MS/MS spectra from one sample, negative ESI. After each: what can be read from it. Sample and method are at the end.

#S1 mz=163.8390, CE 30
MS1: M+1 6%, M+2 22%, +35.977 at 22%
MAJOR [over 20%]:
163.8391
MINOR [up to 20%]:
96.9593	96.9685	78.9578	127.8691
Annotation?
Likely inorganic or metal-containing ion. Confidence 0.80. tR 1.0 min.

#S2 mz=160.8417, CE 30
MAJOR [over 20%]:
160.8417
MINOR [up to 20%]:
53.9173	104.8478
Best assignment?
Likely inorganic or metal-containing ion. A better scan would help confirm this. Confidence 0.77. tR 1.0 min.

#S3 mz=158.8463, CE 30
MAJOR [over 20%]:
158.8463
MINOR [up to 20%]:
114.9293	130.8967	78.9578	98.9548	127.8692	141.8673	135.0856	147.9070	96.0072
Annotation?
Likely inorganic or metal-containing ion. Confidence 0.80. tR 1.0 min.

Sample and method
Source: Homo sapiens
MS platform: Thermo Q Exactive Orbitrap
Preparation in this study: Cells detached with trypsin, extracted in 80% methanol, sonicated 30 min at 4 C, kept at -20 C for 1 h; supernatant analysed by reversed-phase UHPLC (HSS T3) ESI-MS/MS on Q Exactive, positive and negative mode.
This injection: treatment: normoxia (control); time: 24 h; method: negative mode, reversed phase; strain: T24 bladder cancer cell line; material: cultured cells
Dataset: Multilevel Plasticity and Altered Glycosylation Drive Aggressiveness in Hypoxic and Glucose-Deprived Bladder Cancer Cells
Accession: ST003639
